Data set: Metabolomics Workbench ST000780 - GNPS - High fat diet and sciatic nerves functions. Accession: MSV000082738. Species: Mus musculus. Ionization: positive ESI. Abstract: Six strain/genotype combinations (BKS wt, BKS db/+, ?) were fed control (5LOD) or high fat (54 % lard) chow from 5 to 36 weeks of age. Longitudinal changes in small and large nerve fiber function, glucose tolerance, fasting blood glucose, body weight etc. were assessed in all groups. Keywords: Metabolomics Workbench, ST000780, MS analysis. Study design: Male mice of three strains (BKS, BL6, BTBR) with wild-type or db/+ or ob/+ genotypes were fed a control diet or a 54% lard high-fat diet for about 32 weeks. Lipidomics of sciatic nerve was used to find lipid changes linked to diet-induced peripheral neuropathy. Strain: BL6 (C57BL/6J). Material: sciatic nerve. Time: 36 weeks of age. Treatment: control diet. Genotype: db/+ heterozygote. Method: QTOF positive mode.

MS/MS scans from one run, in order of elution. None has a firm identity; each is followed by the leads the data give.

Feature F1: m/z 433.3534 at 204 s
very strong [over 70%]: 415.342 [C24H47O5+]. strong [30 to 70%]: 341.305 [C21H41O3+]. medium [10 to 30%]: 100.113 / 267.282. weak [up to 10%]: 83.085 [C6H11+] / 95.086 / 119.086 / 131.071 / 195.034 / 217.019 / 312.959 / 416.211.
Interpretation: [M+H]+ of C24H48O6; a weak lead is 3-(2,3-Dihydroxypropoxy)-2-hydroxypropyl stearate, CCCCCCCCCCCCCCCCCC(=O)OCC(O)COCC(O)CO or something close to it.
Candidates for C24H48O6 [M+H]+, with the chance of each: 3-(2,3-Dihydroxypropoxy)-2-hydroxypropyl stearate, CCCCCCCCCCCCCCCCCC(=O)OCC(O)COCC(O)CO 62%; CCCCCCCCCCCCCCCCCC(=O)OC(CO)COCC(O)CO 9%; [2-(2,3-dihydroxypropoxy)-3-hydroxypropyl] octadecanoate, CCCCCCCCCCCCCCCCCC(=O)OCC(CO)OCC(O)CO 4%; CC(C)CCCCCCCCCCCCCCC(=O)OCC(O)COCC(O)CO 3%; something else 22%

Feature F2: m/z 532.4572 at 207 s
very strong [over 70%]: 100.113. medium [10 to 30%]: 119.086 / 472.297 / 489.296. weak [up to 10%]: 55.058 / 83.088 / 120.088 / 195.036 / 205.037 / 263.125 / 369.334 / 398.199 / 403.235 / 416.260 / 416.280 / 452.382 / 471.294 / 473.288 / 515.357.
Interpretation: By mass alone: 119.086 C9H11+, 100.113 C6H14N+.

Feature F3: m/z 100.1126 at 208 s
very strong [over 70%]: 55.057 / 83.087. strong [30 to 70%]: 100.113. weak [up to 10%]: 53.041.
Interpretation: The ion is C6H14N+.

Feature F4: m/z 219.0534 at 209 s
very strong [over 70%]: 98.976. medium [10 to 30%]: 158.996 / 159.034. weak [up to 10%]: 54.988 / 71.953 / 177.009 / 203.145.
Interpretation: Likely metal adduct ion.

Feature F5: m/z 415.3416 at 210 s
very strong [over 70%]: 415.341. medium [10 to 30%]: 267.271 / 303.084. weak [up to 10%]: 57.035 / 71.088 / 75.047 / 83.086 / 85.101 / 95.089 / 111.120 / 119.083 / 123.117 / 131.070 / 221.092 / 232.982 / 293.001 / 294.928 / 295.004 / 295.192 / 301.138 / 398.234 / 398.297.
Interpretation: Best ion formula, uncertain: C24H47O5+. A better scan would help confirm this.

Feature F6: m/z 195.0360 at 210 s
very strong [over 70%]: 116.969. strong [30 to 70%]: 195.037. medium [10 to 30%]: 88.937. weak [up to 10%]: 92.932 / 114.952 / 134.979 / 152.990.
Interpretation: Likely inorganic or metal-containing ion.

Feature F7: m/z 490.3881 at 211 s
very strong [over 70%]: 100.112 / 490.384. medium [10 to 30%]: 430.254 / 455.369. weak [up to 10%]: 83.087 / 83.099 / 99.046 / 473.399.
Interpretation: By mass alone: 100.112 C6H14N+, 83.087 C6H11+. Tentative formulas, best first: C30H52NO4+ 0.42.

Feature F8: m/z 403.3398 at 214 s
very strong [over 70%]: 385.332 [C23H45O4+]. medium [10 to 30%]: 403.343 [C23H47O5+ (precursor)]. weak [up to 10%]: 59.062 / 81.067 / 83.049 / 83.086 / 163.144 / 175.155 / 193.163 / 195.036 / 195.047 / 209.051 / 209.073 / 217.029 / 244.190 / 283.268 / 329.238 / 386.277 / 386.322 / 386.348.
Interpretation: Best ion formula, uncertain: C23H47O5+.
Candidates for C23H46O5 [M+H]+, with the chance of each: [2-hydroxy-3-(2-hydroxyethoxy)propyl] octadecanoate, CCCCCCCCCCCCCCCCCC(=O)OCC(O)COCCO 16%; 1,2,3,5-tetrahydroxytricosan-4-one, CCCCCCCCCCCCCCCCCCC(O)C(=O)C(O)C(O)CO 8%; 1,3-bis(1-hydroxydecoxy)propan-2-one, CCCCCCCCCC(O)OCC(=O)COC(O)CCCCCCCCC 8%; 1,3-dihydroxy-2,2-bis(hydroxymethyl)henicosan-4-one, CCCCCCCCCCCCCCCCCC(=O)C(O)C(CO)(CO)CO 4%; something else 64%

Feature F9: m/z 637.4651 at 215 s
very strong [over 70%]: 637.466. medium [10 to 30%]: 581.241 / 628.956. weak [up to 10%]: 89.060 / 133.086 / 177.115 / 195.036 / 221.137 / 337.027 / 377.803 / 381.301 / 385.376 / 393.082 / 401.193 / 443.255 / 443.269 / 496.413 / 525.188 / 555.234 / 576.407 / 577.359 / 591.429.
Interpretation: Mass differences fit C2H6O to 591.429. By mass alone: 89.060 C4H9O2+.

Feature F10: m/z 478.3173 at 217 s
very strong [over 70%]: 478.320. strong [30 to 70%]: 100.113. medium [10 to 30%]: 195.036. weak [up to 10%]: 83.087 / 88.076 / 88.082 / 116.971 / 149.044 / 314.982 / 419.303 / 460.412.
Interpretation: By mass alone: 100.113 C6H14N+, 88.076 C4H10NO+, 83.087 C6H11+.

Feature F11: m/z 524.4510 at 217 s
very strong [over 70%]: 524.450 [C28H62NO7+ (precursor)]. strong [30 to 70%]: 507.425 [C28H59O7+]. weak [up to 10%]: 89.059 / 133.085 / 177.114 / 184.071 / 239.146 / 258.118 / 283.176 [C12H27O7+] / 313.319 / 339.281 / 339.305 / 381.290 / 463.398 / 464.286 / 464.313 / 507.262.
Interpretation: Ion C28H62NO7+, likely [M+NH4]+ of C28H58O7; structure open. A better scan would help confirm this.
Candidates for C28H58O7 [M+NH4]+, with the chance of each: CCCCCCCCCCCCCCCCOCCOCCOCCOCCOCCOCCO 48%; something else 52%

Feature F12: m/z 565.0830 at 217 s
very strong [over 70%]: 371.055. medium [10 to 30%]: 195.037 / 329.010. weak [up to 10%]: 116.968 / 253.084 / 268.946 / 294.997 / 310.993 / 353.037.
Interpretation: Tentative formulas, best first: C27H22N2O8PS+ 0.08.

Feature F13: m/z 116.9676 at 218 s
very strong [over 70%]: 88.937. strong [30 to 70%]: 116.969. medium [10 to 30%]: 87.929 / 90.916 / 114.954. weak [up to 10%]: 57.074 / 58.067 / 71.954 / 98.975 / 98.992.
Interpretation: Likely inorganic or metal-containing ion.

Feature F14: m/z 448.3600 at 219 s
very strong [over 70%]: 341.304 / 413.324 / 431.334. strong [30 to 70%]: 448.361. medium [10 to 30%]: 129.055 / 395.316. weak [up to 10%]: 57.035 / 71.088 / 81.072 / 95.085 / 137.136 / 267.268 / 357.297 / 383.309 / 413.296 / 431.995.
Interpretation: Mass differences fit NH3 to 431.334, H2O + NH3 to 413.324.

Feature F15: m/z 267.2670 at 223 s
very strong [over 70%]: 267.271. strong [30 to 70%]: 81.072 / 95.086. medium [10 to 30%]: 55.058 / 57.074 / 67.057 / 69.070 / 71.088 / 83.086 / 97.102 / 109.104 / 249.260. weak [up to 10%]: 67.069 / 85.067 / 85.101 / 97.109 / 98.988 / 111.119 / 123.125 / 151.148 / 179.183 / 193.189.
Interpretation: The ion is C18H35O+. A better scan would help confirm this.

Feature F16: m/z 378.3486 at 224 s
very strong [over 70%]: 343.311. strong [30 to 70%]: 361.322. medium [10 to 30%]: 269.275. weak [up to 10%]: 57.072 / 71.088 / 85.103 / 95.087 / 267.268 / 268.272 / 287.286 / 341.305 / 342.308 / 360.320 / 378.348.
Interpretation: Best ion formula, uncertain: C21H46NO4+. What was isolated is the M+2 isotope of that ion.

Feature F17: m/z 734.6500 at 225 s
very strong [over 70%]: 359.315 [C21H43O4+]. strong [30 to 70%]: 341.305 [C21H41O3+] / 376.342 [C21H46NO4+]. medium [10 to 30%]: 267.269 [C18H35O+]. weak [up to 10%]: 285.279.
Interpretation: A weak lead: MG 18:0, C21H42O4, [2M+NH4]+. This ion alone may not settle the call.

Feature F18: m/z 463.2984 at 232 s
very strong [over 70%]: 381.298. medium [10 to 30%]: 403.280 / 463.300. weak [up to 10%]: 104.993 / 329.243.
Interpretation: Mass differences fit C2H4O2 to 403.280. Tentative formulas, best first: C22H43N2O8+ 0.17.

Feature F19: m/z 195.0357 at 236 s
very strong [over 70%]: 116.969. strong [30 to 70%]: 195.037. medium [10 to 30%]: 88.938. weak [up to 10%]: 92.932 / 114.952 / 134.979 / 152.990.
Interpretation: Likely inorganic or metal-containing ion.

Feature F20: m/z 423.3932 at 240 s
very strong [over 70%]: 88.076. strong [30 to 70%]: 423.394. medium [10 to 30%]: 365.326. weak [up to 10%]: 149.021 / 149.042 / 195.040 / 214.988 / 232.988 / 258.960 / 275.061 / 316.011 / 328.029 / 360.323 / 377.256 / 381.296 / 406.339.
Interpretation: By mass alone: 88.076 C4H10NO+. Tentative formulas, best first: C26H51N2O2+ 0.09.

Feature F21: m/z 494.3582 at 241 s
very strong [over 70%]: 494.362 [C25H53NO6P+ (precursor)]. medium [10 to 30%]: 322.348 [C22H44N+] / 340.357 [C22H46NO+] / 476.345. weak [up to 10%]: 88.078 / 98.983 [H4O4P+] / 100.113 [C6H14N+] / 133.088 / 155.012 / 195.039 / 300.282 / 321.259 / 321.314 [C22H41O+] / 323.091 / 365.190 / 374.272 / 375.274 / 406.402 / 420.331 / 434.294 / 451.325 / 477.295.
Interpretation: Probably LPE O-20:1, C25H52NO6P, as [M+H]+.

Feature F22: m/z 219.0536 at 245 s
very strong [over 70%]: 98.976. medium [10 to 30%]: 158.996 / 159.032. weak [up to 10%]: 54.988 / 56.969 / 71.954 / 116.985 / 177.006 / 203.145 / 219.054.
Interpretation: Likely metal adduct ion.
